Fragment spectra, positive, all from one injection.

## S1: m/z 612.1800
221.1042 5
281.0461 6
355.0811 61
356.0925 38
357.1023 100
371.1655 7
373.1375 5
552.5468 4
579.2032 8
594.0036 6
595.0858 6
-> Likely siloxane background ion. This scan alone may not settle the call. RT = 0.2 min

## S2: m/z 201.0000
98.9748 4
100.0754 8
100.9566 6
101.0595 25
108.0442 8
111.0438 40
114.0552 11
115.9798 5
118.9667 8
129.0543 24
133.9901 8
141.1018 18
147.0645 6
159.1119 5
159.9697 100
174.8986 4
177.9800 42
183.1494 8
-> No annotation. RT = 0.2 min

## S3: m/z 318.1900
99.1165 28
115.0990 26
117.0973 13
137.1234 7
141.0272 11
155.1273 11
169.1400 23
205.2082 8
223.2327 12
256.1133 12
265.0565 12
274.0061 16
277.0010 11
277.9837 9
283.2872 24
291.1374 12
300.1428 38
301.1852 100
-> Low-mass fragments fit 99.1165 C7H15+. RT = 0.5 min

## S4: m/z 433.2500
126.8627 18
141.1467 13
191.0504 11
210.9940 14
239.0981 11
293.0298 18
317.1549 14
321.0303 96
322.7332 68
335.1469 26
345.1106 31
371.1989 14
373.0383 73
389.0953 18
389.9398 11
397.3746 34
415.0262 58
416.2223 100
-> Losses from the precursor: NH3 to 416.2223. RT = 0.6 min

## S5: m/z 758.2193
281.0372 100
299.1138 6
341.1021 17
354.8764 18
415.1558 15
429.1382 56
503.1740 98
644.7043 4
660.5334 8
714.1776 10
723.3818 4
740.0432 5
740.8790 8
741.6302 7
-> Likely siloxane background ion. This scan alone may not settle the call. RT = 0.8 min

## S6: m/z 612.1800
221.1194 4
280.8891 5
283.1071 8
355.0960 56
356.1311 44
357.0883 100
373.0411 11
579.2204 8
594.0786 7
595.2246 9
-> Likely siloxane background ion. This scan alone may not settle the call. RT = 1.3 min

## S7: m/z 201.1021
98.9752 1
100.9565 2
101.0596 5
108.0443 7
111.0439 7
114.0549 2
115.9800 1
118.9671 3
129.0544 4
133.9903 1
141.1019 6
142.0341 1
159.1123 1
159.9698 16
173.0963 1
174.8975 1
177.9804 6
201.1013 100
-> Best ion formula, uncertain: C12H13N2O+. RT = 1.5 min

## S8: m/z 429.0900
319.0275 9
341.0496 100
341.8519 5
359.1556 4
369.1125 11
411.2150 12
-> Likely siloxane background ion. This scan alone may not settle the call. RT = 2.0 min

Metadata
Source: Homo sapiens
Mass spectrometer: LTQ Orbitrap Velos
Extract: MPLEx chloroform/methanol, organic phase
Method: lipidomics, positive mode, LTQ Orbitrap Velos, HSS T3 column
Material: primary human airway epithelial cells
Time: 36 h
Treatment: mock infection
Data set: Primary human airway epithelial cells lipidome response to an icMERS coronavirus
